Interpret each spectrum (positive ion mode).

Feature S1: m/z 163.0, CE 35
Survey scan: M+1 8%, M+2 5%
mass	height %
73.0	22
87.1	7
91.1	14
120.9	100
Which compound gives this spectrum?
Reads as inorganic or metal-containing ion. (p = 0.80). Eluted at 30.0 min.

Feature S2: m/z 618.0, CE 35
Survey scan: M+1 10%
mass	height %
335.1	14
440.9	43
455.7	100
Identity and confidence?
Reads as inorganic or metal-containing ion. (p = 0.65). Eluted at 30.0 min.

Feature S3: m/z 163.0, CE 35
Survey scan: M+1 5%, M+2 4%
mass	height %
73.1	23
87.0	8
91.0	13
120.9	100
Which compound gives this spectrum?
Reads as inorganic or metal-containing ion. This scan alone may not settle the call. (p = 0.78). Eluted at 30.1 min.

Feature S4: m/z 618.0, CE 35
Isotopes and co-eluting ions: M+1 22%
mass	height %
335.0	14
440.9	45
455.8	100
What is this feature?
Reads as inorganic or metal-containing ion. (p = 0.65). Eluted at 30.1 min.

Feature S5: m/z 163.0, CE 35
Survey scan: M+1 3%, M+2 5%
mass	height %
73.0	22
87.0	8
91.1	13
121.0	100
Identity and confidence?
Reads as inorganic or metal-containing ion. This scan alone may not settle the call. (p = 0.78). Eluted at 30.1 min.

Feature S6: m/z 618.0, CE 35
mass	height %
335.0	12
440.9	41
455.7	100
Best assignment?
Reads as inorganic or metal-containing ion. (p = 0.65). Eluted at 30.1 min.

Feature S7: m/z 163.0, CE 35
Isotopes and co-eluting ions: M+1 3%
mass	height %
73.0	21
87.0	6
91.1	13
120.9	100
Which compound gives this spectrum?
Reads as inorganic or metal-containing ion. This scan alone may not settle the call. (p = 0.78). Eluted at 30.1 min.

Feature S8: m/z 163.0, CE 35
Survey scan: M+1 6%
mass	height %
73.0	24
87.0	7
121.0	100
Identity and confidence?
Reads as inorganic or metal-containing ion. This scan alone may not settle the call. (p = 0.78). Eluted at 30.1 min.

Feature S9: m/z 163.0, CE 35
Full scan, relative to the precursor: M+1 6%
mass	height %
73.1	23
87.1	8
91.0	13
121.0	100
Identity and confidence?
Reads as inorganic or metal-containing ion. This scan alone may not settle the call. (p = 0.78). Eluted at 30.2 min.

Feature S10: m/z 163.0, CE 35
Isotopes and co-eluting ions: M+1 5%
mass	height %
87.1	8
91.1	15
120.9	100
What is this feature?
Reads as inorganic or metal-containing ion. This scan alone may not settle the call. (p = 0.78). Eluted at 30.2 min.

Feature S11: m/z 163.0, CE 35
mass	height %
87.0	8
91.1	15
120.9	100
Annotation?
Reads as inorganic or metal-containing ion. This scan alone may not settle the call. (p = 0.78). Eluted at 30.2 min.

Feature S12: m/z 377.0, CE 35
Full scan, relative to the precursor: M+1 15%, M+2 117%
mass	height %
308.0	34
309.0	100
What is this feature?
Reads as inorganic or metal-containing ion. This scan alone may not settle the call. (p = 0.78). Eluted at 30.2 min.

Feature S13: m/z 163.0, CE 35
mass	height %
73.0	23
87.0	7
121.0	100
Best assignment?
Reads as inorganic or metal-containing ion. This scan alone may not settle the call. (p = 0.78). Eluted at 30.3 min.

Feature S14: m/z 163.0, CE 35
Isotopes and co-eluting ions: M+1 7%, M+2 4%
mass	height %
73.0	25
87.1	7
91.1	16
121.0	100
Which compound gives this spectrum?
Reads as inorganic or metal-containing ion. This scan alone may not settle the call. (p = 0.78). Eluted at 30.3 min.

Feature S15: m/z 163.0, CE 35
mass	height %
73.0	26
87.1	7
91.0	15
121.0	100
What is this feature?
Reads as inorganic or metal-containing ion. This scan alone may not settle the call. (p = 0.78). Eluted at 30.3 min.

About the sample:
Listed for the study as a whole: Allium tuberosum, Allium fistulosum x Allium tuberosum, Allium fistulosum, blank sample
MS platform: LTQ-FT (Thermo Fisher Scientific)
Run details: cultivar: Kinumidori; tissue: leaf; organism: Allium tuberosum
Project: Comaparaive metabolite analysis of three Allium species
